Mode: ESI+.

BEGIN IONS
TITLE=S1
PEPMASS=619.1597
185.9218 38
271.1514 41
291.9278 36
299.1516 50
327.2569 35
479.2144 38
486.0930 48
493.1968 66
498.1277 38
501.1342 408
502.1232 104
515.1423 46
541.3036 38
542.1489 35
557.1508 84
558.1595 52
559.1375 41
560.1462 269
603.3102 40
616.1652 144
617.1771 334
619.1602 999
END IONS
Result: Ion formula probably C27H32NaO15+. Estimated probability 0.89. tR 524 s.
Peak formulas, by exact mass: 619.1602 C27H32NaO15+ (precursor) | 559.1375 C25H28NaO13+ | 558.1595 C24H30O15+• | 557.1508 C24H29O15+

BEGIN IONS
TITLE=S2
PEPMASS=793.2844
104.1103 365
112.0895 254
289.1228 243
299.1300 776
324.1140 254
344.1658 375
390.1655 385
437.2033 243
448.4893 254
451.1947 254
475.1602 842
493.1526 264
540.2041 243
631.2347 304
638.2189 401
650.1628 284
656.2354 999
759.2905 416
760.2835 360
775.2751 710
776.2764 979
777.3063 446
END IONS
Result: Losses from the precursor: H2O to 775.2751, C6H10O5 to 631.2347. tR 526 s.

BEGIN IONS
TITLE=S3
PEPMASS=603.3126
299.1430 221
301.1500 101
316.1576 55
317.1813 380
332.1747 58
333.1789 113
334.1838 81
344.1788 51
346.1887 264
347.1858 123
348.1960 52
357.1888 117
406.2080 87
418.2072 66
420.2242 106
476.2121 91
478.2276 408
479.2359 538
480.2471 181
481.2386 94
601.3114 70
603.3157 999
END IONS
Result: Ion formula probably C34H43N4O6+. Class: Tetrapyrroles and derivatives. Estimated probability 0.68. tR 532 s.
Candidates for C34H42N4O6 [M+H]+, with the chance of each: trapoxin A, O=C1NC(Cc2ccccc2)C(=O)N2CCCCC2C(=O)NC(CCCCCC(=O)C2CO2)C(=O)NC1Cc1ccccc1 (47%) | other (53%)
Peak formulas, by exact mass: 479.2359 C27H33N3O5+• | 478.2276 C27H32N3O5+ | 476.2121 C27H30N3O5+ | 420.2242 C25H30N3O3+ | 357.1888 C19H25N4O3+ | 346.1887 C22H24N3O+ | 344.1788 C15H26N3O6+ | 333.1789 C18H25N2O4+ | 332.1747 C21H22N3O+ | 317.1813 C13H25N4O5+ | 316.1576 C21H20N2O+• | 301.1500 C12H21N4O5+ | 299.1430 C22H19O+

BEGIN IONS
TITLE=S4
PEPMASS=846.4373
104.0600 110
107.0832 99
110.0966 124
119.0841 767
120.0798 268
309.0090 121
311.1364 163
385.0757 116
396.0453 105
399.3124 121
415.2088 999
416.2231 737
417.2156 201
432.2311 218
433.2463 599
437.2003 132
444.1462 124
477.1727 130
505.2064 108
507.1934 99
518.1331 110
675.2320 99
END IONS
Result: Fragments with one fitting formula: 120.0798 C8H10N+, 110.0966 C7H12N+. Often a marker: 120.0798 (phenylalanine immonium); isomers are possible. tR 534 s.

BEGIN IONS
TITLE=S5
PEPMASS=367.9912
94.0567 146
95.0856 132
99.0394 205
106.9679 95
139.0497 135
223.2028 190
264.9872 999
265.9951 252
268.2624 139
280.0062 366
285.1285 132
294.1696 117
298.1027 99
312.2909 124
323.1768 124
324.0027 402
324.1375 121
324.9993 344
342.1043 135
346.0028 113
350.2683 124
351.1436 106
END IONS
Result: Losses from the precursor: CO2 to 324.0027. Fragments with one fitting formula: 95.0856 C7H11+. tR 537 s.

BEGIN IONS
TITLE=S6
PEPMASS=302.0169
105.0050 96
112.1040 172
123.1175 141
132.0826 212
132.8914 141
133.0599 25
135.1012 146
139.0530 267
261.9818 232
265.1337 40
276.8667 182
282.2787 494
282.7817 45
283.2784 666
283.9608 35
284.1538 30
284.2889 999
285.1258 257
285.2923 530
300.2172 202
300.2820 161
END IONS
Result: Not annotated. tR 544 s.

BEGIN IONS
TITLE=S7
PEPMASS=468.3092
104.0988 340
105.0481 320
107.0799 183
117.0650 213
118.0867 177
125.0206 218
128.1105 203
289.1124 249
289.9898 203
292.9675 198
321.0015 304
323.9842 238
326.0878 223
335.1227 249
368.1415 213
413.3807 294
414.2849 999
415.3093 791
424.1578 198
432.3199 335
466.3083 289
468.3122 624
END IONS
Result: Fragments with one fitting formula: 118.0867 C5H12NO2+, 107.0799 C3H11N2O2+. tR 547 s.

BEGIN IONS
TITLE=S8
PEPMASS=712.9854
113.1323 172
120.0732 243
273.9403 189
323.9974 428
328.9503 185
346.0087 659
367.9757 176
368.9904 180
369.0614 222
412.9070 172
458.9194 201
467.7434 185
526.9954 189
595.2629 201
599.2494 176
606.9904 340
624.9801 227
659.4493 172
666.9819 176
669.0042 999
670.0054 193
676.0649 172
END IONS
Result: Losses from the precursor: CH2O2 to 666.9819. Fragments with one fitting formula: 113.1323 C8H17+. tR 560 s.

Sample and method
Sample origin: Homo sapiens
Instrument: micrOTOF-Q II
Study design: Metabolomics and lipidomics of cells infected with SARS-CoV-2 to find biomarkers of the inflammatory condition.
Method: HPLC-MS, micrOTOF-Q II
Study: Study on the metabolomics and lipidomics approach of cells infected by SARS-CoV-2 virus (Brazil)
Accession: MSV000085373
